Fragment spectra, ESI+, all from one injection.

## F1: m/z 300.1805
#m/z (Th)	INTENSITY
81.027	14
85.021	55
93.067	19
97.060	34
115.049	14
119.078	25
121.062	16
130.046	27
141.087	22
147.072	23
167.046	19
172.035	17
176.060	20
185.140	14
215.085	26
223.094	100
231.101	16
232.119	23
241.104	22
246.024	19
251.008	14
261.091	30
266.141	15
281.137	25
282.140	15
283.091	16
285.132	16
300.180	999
Mass differences fit C3H9N to 241.104. Retention time: 137 s.

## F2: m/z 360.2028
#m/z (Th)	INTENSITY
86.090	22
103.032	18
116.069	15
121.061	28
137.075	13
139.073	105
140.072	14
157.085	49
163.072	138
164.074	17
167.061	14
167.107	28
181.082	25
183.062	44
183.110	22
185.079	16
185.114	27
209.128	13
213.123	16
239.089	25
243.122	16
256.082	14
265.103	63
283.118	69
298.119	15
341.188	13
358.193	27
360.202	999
By mass alone: 140.072 C7H10NO2+, 116.069 C5H10NO2+. Retention time: 137 s.

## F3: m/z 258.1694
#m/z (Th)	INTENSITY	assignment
85.022	186
97.058	58
106.045	22
130.046	23
130.062	78
131.067	25
144.095	12
155.098	14
157.050	17	C7H9O4+ (C6H15N lost)
161.057	14
168.099	13
176.074	12
177.032	13
177.092	21	C11H13O2+ (C2H11NO2 lost)
180.120	13	C7H18NO4+ (C6H6 lost)
181.031	12
184.040	23
188.075	13
193.084	13
194.121	26
199.095	314	C10H15O4+ (C3H9N lost)
201.100	14
211.177	13
214.065	13
223.098	18
224.107	15
242.043	15
258.169	999	precursor
Tentative composition C13H24NO4+. A better scan would help confirm this. Retention time: 138 s.

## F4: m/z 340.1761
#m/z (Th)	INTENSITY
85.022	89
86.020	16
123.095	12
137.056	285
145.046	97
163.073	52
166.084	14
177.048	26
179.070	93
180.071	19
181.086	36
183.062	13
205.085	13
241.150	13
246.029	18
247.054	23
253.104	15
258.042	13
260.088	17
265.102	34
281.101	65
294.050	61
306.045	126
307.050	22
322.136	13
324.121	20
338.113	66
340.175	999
Tentative composition C17H26NO6+. A better scan would help confirm this. Retention time: 138 s.

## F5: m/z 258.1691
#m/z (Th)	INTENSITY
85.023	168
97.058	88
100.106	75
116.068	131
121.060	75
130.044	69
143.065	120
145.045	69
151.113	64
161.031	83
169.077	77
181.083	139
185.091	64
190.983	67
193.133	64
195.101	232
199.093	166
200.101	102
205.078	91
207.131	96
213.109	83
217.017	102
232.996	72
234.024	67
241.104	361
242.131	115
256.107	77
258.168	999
Tentative composition C13H24NO4+. A better scan would help confirm this. Retention time: 140 s.

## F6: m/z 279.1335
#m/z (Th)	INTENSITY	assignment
82.060	53
120.006	44
120.075	84
122.057	219
128.067	112
134.092	106
146.094	156
148.074	45	C9H10NO+ (C5H9NO3 lost)
148.109	394
163.118	83
164.104	56
170.044	152	C7H8NO4+ (C7H11N lost)
170.081	49	C8H12NO3+ (C6H7NO lost)
175.121	656	C11H15N2+ (C3H4O4 lost)
176.122	156
191.116	233	C11H15N2O+ (C3H4O3 lost)
192.101	251	C11H14NO2+ (C3H5NO2 lost)
193.108	53
209.128	88	C11H17N2O2+ (C3H2O2 lost)
216.101	45	C13H14NO2+ (CH5NO2 lost)
219.111	202	C12H15N2O2+ (C2H4O2 lost)
233.127	92	C13H17N2O2+ (CH2O2 lost)
237.121	379	C12H17N2O3+ (C2H2O lost)
238.122	44
244.100	75
251.139	155	C13H19N2O3+ (CO lost)
252.143	48
279.133	999	precursor
Tentative composition C14H19N2O4+. Retention time: 142 s.

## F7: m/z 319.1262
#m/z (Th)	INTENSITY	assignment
83.055	16
123.076	20
130.046	34	C3H9NNaO3+ (C11H11NO2 lost)
135.079	15
138.095	20
141.088	21	C6H14NaO2+ (C8H6N2O3 lost)
151.073	17
167.114	19	C7H16N2NaO+ (C7H4O4 lost)
172.085	16
176.109	16
185.162	18
214.078	18
215.113	30	C11H16N2NaO+ (C3H4O4 lost)
231.105	57
249.108	21	C12H18NaO4+ (C2H2N2O lost)
255.105	16
257.083	23
257.124	31	C13H18N2NaO2+ (CH2O3 lost)
274.155	30
277.118	27	C14H17N2O4+ (H3NaO lost)
282.158	23
301.115	147	C14H18N2NaO4+ (H2O lost)
302.115	34
302.140	22
317.061	16
317.162	20
317.222	17
319.125	999	precursor
Tentative composition C14H20N2NaO5+. Retention time: 142 s.

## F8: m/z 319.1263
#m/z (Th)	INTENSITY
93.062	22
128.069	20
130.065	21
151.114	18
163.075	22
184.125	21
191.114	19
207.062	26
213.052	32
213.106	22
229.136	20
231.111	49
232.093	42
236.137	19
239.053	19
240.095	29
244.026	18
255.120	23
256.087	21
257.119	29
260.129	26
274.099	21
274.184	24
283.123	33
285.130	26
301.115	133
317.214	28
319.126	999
Tentative composition C14H20N2NaO5+. A better scan would help confirm this. Retention time: 143 s.

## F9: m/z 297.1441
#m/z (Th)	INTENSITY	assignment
122.056	101
124.072	66
130.060	52
146.096	52	C10H12N+ (C4H9NO5 lost)
148.110	183	C10H14N+ (C4H7NO5 lost)
149.109	41
150.081	63
162.090	49	C10H12NO+ (C4H9NO4 lost)
163.109	39
173.096	52	C12H13O+ (C2H8N2O4 lost)
175.069	52	C6H11N2O4+ (C8H10O lost)
175.121	422	C11H15N2+ (C3H6O5 lost)
176.124	55
191.118	169	C11H15N2O+ (C3H6O4 lost)
192.099	162
209.129	41	C11H17N2O2+ (C3H4O3 lost)
213.122	38
219.110	303
220.109	47
237.123	318	C12H17N2O3+ (C2H4O2 lost)
251.141	145
255.099	42	C11H15N2O5+ (C3H6 lost)
255.130	82	C12H19N2O4+ (C2H2O lost)
269.150	122	C13H21N2O4+ (CO lost)
277.140	52
279.132	999	C14H19N2O4+ (H2O lost)
280.138	315
297.145	135	precursor
Ion C14H21N2O5+, likely [M+H]+ of C14H20N2O5; structure open. Retention time: 143 s.

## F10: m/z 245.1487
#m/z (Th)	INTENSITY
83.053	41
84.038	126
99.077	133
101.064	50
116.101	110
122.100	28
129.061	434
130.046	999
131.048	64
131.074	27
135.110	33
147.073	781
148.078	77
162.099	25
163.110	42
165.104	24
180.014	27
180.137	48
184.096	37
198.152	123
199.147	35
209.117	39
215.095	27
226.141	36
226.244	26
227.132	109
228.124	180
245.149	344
Ion formula C11H21N2O4+; adduct and structure open. Some main peaks are unassigned, so the spectrum may be mixed. Retention time: 144 s.

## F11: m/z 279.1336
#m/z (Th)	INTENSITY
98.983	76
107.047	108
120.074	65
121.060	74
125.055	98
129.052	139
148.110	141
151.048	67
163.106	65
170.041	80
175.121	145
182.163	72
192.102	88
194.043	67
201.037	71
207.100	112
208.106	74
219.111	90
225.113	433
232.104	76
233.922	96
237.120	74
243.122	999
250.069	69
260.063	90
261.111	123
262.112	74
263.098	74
Tentative composition C14H19N2O4+. A better scan would help confirm this. Some main peaks are unassigned, so the spectrum may be mixed. Retention time: 144 s.

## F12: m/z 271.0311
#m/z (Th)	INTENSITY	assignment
92.043	72
108.040	77
110.058	27
116.022	75
134.994	24
138.060	24
156.008	999
156.033	57
157.012	117
158.013	27
164.046	42	C7H6N3O2+ (C2H5NS2 lost)
178.047	24
182.001	26
189.087	24
189.112	23
194.063	30
195.102	24
212.140	29
226.144	26
227.169	25
233.114	26
237.107	26
241.031	46
253.110	40
256.137	25
268.071	24
269.063	24
271.031	474	precursor
Likely sulfamethizole, Cc1nnc(NS(=O)(=O)c2ccc(N)cc2)s1 (C9H10N4O2S2, [M+H]+). Class: Benzene and substituted derivatives. Retention time: 146 s.
Structure candidates for C9H10N4O2S2 [M+H]+, most likely first: sulfamethizole, Cc1nnc(NS(=O)(=O)c2ccc(N)cc2)s1 0.89; other 0.11

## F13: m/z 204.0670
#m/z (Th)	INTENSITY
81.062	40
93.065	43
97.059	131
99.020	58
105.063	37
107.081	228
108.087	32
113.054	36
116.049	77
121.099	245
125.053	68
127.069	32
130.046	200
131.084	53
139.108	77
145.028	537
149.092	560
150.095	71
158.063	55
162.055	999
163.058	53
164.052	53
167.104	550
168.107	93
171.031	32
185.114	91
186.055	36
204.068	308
Ion C11H10NO3+, likely [M+H]+ of C11H9NO3; structure open. Some main peaks are unassigned, so the spectrum may be mixed. Retention time: 147 s.

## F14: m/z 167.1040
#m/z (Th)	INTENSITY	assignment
84.953	105
87.038	35
93.064	164
105.064	125
107.081	414
121.097	404
125.055	46
131.082	66
139.110	76	C7H16NaO+ (CO lost)
143.999	64
149.093	377	C8H14NaO+ (H2O lost)
151.059	42
151.117	29
167.105	999	precursor
Tentative composition C8H16NaO2+. Retention time: 147 s.

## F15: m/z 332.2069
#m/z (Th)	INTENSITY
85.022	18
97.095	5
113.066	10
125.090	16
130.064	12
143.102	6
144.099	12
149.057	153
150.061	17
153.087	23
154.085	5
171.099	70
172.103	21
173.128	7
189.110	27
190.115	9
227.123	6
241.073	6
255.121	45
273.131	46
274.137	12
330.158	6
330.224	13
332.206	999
Tentative composition C16H30NO6+. Retention time: 148 s.

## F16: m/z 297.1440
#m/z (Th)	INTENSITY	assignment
133.095	35
150.087	410
151.091	37
168.057	42
172.105	36
173.042	34
177.145	34
184.098	34
191.107	34
192.101	75	C11H14NO2+ (C3H7NO3 lost)
213.123	132	C10H17N2O3+ (C4H4O2 lost)
214.089	34
224.134	37
225.110	44	C12H17O4+ (C2H4N2O lost)
227.139	46	C11H19N2O3+ (C3H2O2 lost)
237.122	165	C12H17N2O3+ (C2H4O2 lost)
238.123	46
251.143	35
255.134	999	C12H19N2O4+ (C2H2O lost)
256.097	41
256.135	104
257.150	50
271.140	39
279.133	86	C14H19N2O4+ (H2O lost)
280.154	34
281.092	47
295.167	42
297.142	652	precursor
Ion C14H21N2O5+, likely [M+H]+ of C14H20N2O5; structure open. Class: Carboxylic acids and derivatives. A better scan would help confirm this. Retention time: 148 s.

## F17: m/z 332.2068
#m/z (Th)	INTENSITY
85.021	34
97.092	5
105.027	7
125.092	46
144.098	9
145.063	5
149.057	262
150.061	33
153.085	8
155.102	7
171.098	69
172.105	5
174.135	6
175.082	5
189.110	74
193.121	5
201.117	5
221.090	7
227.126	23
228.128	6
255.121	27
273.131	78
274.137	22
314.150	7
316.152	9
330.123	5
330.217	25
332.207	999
Tentative composition C16H30NO6+. Retention time: 150 s.

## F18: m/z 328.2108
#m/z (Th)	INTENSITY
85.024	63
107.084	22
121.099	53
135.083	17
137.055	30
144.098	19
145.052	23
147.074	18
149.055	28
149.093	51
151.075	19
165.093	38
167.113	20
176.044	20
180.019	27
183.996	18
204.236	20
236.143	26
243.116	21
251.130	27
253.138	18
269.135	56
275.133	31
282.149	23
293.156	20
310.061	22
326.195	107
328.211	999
Tentative composition C17H30NO5+. The call may need more than this one scan. Retention time: 150 s.

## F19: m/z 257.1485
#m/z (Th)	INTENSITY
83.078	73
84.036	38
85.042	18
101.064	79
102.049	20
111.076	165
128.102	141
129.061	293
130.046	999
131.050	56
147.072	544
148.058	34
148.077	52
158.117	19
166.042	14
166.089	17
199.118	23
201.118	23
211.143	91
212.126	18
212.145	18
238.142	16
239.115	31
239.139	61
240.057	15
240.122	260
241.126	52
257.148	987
Ion C12H21N2O4+, likely [M+H]+ of C12H20N2O4; structure open. Some main peaks are unassigned, so the spectrum may be mixed. Retention time: 152 s.

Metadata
Organism: Homo sapiens
Instrument: maXis
Study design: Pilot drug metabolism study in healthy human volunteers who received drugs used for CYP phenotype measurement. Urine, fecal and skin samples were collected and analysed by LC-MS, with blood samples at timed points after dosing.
Material: urine
Clinical group: healthy
Dataset: DrugMetabolism
Repository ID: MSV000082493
